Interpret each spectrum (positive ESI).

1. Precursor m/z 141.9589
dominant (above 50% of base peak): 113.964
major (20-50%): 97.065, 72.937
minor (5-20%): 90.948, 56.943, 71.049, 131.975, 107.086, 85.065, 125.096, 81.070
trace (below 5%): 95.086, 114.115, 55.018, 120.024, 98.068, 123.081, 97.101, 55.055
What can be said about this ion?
Reads as iron adduct ion (FeC3H4NO2+). Retention time: 1.3 min.

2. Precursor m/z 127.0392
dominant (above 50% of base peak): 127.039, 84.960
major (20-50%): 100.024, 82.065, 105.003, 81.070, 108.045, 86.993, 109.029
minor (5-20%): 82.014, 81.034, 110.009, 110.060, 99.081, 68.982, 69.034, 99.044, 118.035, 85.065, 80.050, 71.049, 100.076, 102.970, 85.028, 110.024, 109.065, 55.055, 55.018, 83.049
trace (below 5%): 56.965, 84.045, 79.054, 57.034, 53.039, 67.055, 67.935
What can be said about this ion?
Tentative composition C6H7O3+. This scan alone may not settle the call. Some main peaks are unassigned, so the spectrum may be mixed. Retention time: 1.3 min.

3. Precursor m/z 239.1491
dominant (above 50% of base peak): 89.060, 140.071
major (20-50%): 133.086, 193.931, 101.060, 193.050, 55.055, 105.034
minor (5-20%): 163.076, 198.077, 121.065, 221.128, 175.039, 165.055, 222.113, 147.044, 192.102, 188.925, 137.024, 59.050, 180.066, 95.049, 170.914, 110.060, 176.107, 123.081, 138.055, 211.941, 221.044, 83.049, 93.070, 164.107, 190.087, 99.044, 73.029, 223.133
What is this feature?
Ion C10H23O6+, likely [M+H]+ of C10H22O6; structure open. Some main peaks are unassigned, so the spectrum may be mixed. Retention time: 1.2 min.

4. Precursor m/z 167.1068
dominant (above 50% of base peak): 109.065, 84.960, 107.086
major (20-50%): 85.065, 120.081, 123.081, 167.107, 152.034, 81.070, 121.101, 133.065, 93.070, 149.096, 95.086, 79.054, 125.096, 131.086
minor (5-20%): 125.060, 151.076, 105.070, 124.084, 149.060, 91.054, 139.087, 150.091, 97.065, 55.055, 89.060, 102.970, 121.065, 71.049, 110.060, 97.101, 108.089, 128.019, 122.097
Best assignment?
Mass differences fit H2O to 149.096, 2 H2O to 131.086, C2H2O to 125.096, C2H4O2 to 107.086. By mass alone: 149.096 C10H13O+, 139.087 C7H11N2O+, 125.096 C8H13O+, 125.060 C7H9O2+, 123.081 C8H11O+, 122.097 C8H12N+, 121.065 C8H9O+, 120.081 C8H10N+, 110.060 C6H8NO+, 109.065 C7H9O+, 107.086 C8H11+, 105.070 C8H9+, 97.101 C7H13+, 97.065 C6H9O+, 95.086 C7H11+, 93.070 C7H9+, 91.054 C7H7+, 89.060 C4H9O2+, 85.065 C5H9O+, 81.070 C6H9+, 79.054 C6H7+, 71.049 C4H7O+, 55.055 C4H7+. Possible markers: 120.081 (phenylalanine immonium). Retention time: 1.3 min.

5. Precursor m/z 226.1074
dominant (above 50% of base peak): 226.108 [precursor], 208.108, 126.055 [C6H8NO2+ (C5H8O2 lost)]
major (20-50%): 101.060 [C5H9O2+ (C6H7NO2 lost)]
minor (5-20%): 99.044 [C5H7O2+ (C6H9NO2 lost)], 184.970, 55.055 [C4H7+ (C7H9NO4 lost)], 151.076 [C9H11O2+ (C2H5NO2 lost)], 107.086 [C8H11+ (C3H5NO4 lost)], 210.077 [C10H12NO4+ (CH4 lost)], 149.096 [C10H13O+ (CH3NO3 lost)], 123.081 [C8H11O+ (C3H5NO3 lost)], 151.112 [C10H15O+ (CHNO3 lost)], 109.065 [C7H9O+ (C4H7NO3 lost)], 109.101 [C8H13+ (C3H3NO4 lost)], 152.057, 121.101, 95.049 [C6H7O+ (C5H9NO3 lost)], 71.049 [C4H7O+ (C7H9NO3 lost)], 87.044 [C4H7O2+ (C7H9NO2 lost)], 133.101 [C10H13+ (CH3NO4 lost)], 93.070 [C7H9+ (C4H7NO4 lost)], 83.049 [C5H7O+ (C6H9NO3 lost)], 209.154, 116.972, 167.070 [C9H11O3+ (C2H5NO lost)], 113.964, 95.085 [C7H11+ (C4H5NO4 lost)], 127.076 [C7H11O2+ (C4H5NO2 lost)], 149.060 [C9H9O2+ (C2H7NO2 lost)], 181.134, 209.111, 140.082, 86.097 [C5H12N+ (C6H4O4 lost)], 111.081 [C7H11O+ (C4H5NO3 lost)], 182.082 [C9H12NO3+ (C2H4O lost)]
Identity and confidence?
Ion C11H16NO4+, likely [M+H]+ of C11H15NO4; structure open. Retention time: 1.2 min.

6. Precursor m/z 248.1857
dominant (above 50% of base peak): 231.113, 167.107 [C10H15O2+ (C2H11NO2 lost)]
major (20-50%): 85.065 [C5H9O+ (C7H17NO3 lost)], 111.081 [C7H11O+ (C5H15NO3 lost)], 232.097
minor (5-20%): 204.102, 155.070, 121.101, 185.118 [C10H17O3+ (C2H9NO lost)], 195.102, 158.096, 195.066, 232.116, 149.096 [C10H13O+ (C2H13NO3 lost)], 109.065 [C7H9O+ (C5H17NO3 lost)], 139.112 [C9H15O+ (C3H11NO3 lost)], 70.065, 125.096 [C8H13O+ (C4H13NO3 lost)], 213.113, 107.086 [C8H11+ (C4H15NO4 lost)], 95.049 [C6H7O+ (C6H19NO3 lost)], 214.087, 176.108, 213.076, 95.086 [C7H11+ (C5H15NO4 lost)], 86.097, 178.087, 137.060, 131.061, 153.091 [C9H13O2+ (C3H13NO2 lost)], 84.081, 144.081, 184.970, 172.076, 232.060, 168.110
Which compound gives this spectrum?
Ion C12H26NO4+, likely [M+NH4]+ of C12H22O4; structure open. Retention time: 1.2 min.

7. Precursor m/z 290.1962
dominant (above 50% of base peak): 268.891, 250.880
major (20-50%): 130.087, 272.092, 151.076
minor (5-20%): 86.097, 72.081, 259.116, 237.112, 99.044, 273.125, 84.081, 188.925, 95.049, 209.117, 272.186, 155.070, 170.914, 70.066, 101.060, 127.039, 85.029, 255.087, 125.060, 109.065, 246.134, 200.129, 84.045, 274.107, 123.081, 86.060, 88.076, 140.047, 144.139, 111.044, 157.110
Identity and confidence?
Tentative composition C14H28NO5+. This scan alone may not settle the call. Retention time: 1.3 min.

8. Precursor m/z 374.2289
dominant (above 50% of base peak): 86.097 [C5H12N+]
major (20-50%): 199.181 [C11H23N2O+ (C6H9NO5 lost)]
minor (5-20%): 227.175 [C12H23N2O2+ (C5H9NO4 lost)], 148.061 [C5H10NO4+], 261.145 [C11H21N2O5+ (C6H11NO lost)], 72.081 [C4H10N+], 87.100
trace (below 5%): 200.185, 84.081, 69.070
Which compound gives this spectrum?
Ion C17H32N3O6+, likely [M+H]+ of C17H31N3O6; structure open. Retention time: 1.2 min.
Possible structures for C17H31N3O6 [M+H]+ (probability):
Leu-Leu-Glu, CC(C)CC(N)C(=O)NC(CC(C)C)C(=O)NC(CCC(=O)O)C(=O)O, p=11%
Ile-Leu-Glu, CCC(C)C(N)C(=O)NC(CC(C)C)C(=O)NC(CCC(=O)O)C(=O)O, p=6%
Ile-Ile-Glu, CCC(C)C(N)C(=O)NC(C(=O)NC(CCC(=O)O)C(=O)O)C(C)CC, p=4%
none of these, p=79%

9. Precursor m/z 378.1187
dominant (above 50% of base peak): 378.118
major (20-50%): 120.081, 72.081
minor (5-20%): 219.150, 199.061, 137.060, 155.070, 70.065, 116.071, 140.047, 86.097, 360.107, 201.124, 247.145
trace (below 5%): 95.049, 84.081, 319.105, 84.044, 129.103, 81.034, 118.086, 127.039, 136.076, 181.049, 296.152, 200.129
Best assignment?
By mass alone: 155.070 C8H11O3+, 137.060 C8H9O2+, 136.076 C8H10NO+, 129.103 C6H13N2O+, 127.039 C6H7O3+, 120.081 C8H10N+, 118.086 C5H12NO2+, 116.071 C5H10NO2+, 95.049 C6H7O+, 86.097 C5H12N+, 84.081 C5H10N+, 84.044 C4H6NO+, 81.034 C5H5O+, 72.081 C4H10N+, 70.065 C4H8N+. Possible markers: 120.081 (phenylalanine immonium), 86.097 (leucine or isoleucine immonium), 70.065 (proline immonium). Retention time: 1.3 min.

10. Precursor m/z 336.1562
dominant (above 50% of base peak): 276.134 [C14H18N3O3+ (C2H4O2 lost)]
major (20-50%): 258.124 [C14H16N3O2+ (C2H6O3 lost)], 318.145 [C16H20N3O4+ (H2O lost)], 188.071 [C11H10NO2+ (C5H12N2O3 lost)], 229.097 [C13H13N2O2+ (C3H9NO3 lost)], 300.134 [C16H18N3O3+ (2 H2O lost)]
minor (5-20%): 336.158 [precursor], 246.124 [C13H16N3O2+ (C3H6O3 lost)], 277.138, 116.071 [C5H10NO2+], 129.103 [C6H13N2O+], 146.060 [C9H8NO+ (C7H14N2O4 lost)], 120.081 [C8H10N+], 72.081 [C4H10N+], 302.102, 70.065 [C4H8N+], 319.129 [C16H19N2O5+ (NH3 lost)], 136.076 [C8H10NO+], 86.097 [C5H12N+], 259.127, 84.081 [C5H10N+], 272.139 [C15H18N3O2+ (CH2O2 + H2O lost)], 166.086 [C9H12NO2+ (C7H10N2O3 lost)], 156.081 [C11H10N+ (C5H12N2O5 lost)], 157.061 [C6H9N2O3+ (C10H13NO2 lost)], 230.129 [C13H16N3O+ (C3H6O4 lost)], 282.124 [C16H16N3O2+ (3 H2O lost)], 319.148, 130.066 [C9H8N+], 130.086 [C6H12NO2+], 202.087 [C12H12NO2+ (C4H10N2O3 lost)], 132.081 [C9H10N+], 188.056 [C7H10NO5+ (C9H12N2 lost)], 246.113 [C14H16NO3+ (C2H6N2O2 lost)], 301.119 [C16H17N2O4+ (H2O + NH3 lost)], 85.028 [C4H5O2+]
What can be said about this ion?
Ion C16H22N3O5+, likely [M+H]+ of C16H21N3O5; structure open. This scan alone may not settle the call. Retention time: 1.3 min.

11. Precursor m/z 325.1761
dominant (above 50% of base peak): 325.176 [precursor], 225.123 [C11H17N2O3+ (C5H8O2 lost)]
major (20-50%): 125.071 [C6H9N2O+]
minor (5-20%): 120.081 [C8H10N+], 101.060 [C5H9O2+], 70.065 [C4H8N+], 86.097 [C5H12N+], 166.086 [C9H12NO2+ (C7H13NO3 lost)], 255.087, 55.055 [C4H7+], 84.081 [C5H10N+], 226.127, 83.049 [C5H7O+], 87.044 [C4H7O2+], 131.082 [C5H11N2O2+ (C11H14O3 lost)], 113.071 [C5H9N2O+], 116.071 [C5H10NO2+], 74.060 [C3H8NO+], 86.060 [C4H8NO+]
trace (below 5%): 133.086 [C6H13O3+ (C10H12N2O2 lost)], 72.081 [C4H10N+], 127.039 [C6H7O3+ (C10H18N2O2 lost)], 89.060 [C4H9O2+], 110.071, 99.044 [C5H7O2+], 59.050 [C3H7O+], 187.060 [C8H11O5+ (C8H14N2 lost)], 273.097, 141.066 [C6H9N2O2+ (C10H16O3 lost)], 109.102 [C8H13+], 81.034 [C5H5O+], 118.086 [C5H12NO2+], 307.163, 136.076 [C8H10NO+ (C8H15NO4 lost)], 263.104 [C13H15N2O4+ (C3H10O lost)], 179.107 [C11H15O2+ (C5H10N2O3 lost)]
Which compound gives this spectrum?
Ion C16H25N2O5+, likely [M+H]+ of C16H24N2O5; structure open. This scan alone may not settle the call. Retention time: 1.3 min.

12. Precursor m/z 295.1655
dominant (above 50% of base peak): 295.165 [precursor], 120.081 [C8H10N+ (C7H13NO4 lost)], 166.086 [C9H12NO2+ (C6H11NO2 lost)]
major (20-50%): 101.060 [C5H9O2+ (C10H14N2O2 lost)], 231.113 [C13H15N2O2+ (C2H8O2 lost)], 86.097 [C5H12N+], 177.103 [C10H13N2O+ (C5H10O3 lost)], 84.045 [C4H6NO+], 277.118, 55.055 [C4H7+], 195.113 [C10H15N2O2+ (C5H8O2 lost)], 83.049 [C5H7O+]
minor (5-20%): 111.081 [C7H11O+ (C8H12N2O3 lost)], 149.108 [C9H13N2+ (C6H10O4 lost)], 137.046, 102.055 [C4H8NO2+ (C11H15NO2 lost)], 84.081 [C5H10N+], 121.084, 70.065 [C4H8N+], 167.090, 186.092 [C12H12NO+ (C3H11NO3 lost)], 99.081 [C6H11O+ (C9H12N2O3 lost)], 69.070 [C5H9+], 59.050 [C3H7O+], 278.121, 178.106, 164.093, 232.116, 232.923, 81.070 [C6H9+], 72.081 [C4H10N+]
trace (below 5%): 100.076 [C5H10NO+ (C10H13NO3 lost)], 85.029 [C4H5O2+], 130.087 [C6H12NO2+ (C9H11NO2 lost)], 170.081 [C8H12NO3+ (C7H11NO lost)], 232.060
Which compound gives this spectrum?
[M+H]+ of C15H22N2O4; a weak lead is H-Leu-Tyr-OH, CC(C)CC(N)C(=O)NC(Cc1ccc(O)cc1)C(=O)O or something close to it. Class: Carboxylic acids and derivatives. This scan alone may not settle the call. Retention time: 1.2 min.
Possible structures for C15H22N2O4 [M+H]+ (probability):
Ile-Tyr, CCC(C)C(N)C(=O)NC(Cc1ccc(O)cc1)C(=O)O, p=6%
H-Leu-Tyr-OH, CC(C)CC(N)C(=O)NC(Cc1ccc(O)cc1)C(=O)O, p=4%
none of these, p=90%

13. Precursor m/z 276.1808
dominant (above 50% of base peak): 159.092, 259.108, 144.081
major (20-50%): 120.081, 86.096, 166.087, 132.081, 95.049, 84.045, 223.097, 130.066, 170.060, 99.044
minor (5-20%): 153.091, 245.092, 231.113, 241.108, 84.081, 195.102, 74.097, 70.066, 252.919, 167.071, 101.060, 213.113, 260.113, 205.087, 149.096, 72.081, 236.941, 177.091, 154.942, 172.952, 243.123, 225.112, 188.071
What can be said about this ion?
Composition C13H26NO5+; not identified further. This scan alone may not settle the call. Retention time: 1.3 min.

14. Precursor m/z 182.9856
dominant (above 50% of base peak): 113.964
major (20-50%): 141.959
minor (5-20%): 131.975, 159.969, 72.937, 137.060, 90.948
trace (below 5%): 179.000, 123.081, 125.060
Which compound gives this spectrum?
Likely inorganic or metal-containing ion. Retention time: 1.2 min.

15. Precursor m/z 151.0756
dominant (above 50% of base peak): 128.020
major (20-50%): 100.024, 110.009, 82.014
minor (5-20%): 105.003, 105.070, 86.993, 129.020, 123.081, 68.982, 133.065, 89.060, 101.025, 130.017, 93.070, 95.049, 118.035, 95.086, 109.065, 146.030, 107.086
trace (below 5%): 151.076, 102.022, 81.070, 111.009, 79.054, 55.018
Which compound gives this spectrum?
Composition C9H11O2+; not identified further. Some main peaks are unassigned, so the spectrum may be mixed. Retention time: 1.2 min.

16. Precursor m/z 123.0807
dominant (above 50% of base peak): 123.081 [precursor]
major (20-50%): 95.086 [C7H11+ (CO lost)], 67.055 [C5H7+ (C3H4O lost)], 81.070 [C6H9+ (C2H2O lost)], 100.024
minor (5-20%): 79.054 [C6H7+ (C2H4O lost)], 93.070 [C7H9+ (CH2O lost)], 95.049 [C6H7O+ (C2H4 lost)], 96.044, 105.070 [C8H9+ (H2O lost)], 80.050, 55.055 [C4H7+ (C4H4O lost)], 112.040, 79.018 [C5H3O+ (C3H8 lost)], 82.014, 97.065 [C6H9O+ (C2H2 lost)]
trace (below 5%): 83.049 [C5H7O+ (C3H4 lost)], 96.081, 70.013, 107.086, 69.034 [C4H5O+ (C4H6 lost)], 69.070 [C5H9+ (C3H2O lost)], 96.089, 101.025, 91.054 [C7H7+ (CH4O lost)], 81.034 [C5H5O+ (C3H6 lost)], 68.058, 56.965, 97.008, 88.023, 94.065, 55.018 [C3H3O+ (C5H8 lost)], 105.034, 55.935, 106.008, 80.058
Which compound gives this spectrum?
Ion C8H11O+, likely [M+H]+ of C8H10O; structure open. Retention time: 1.3 min.

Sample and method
Sample origin: Homo sapiens
Instrument: Q Exactive
Study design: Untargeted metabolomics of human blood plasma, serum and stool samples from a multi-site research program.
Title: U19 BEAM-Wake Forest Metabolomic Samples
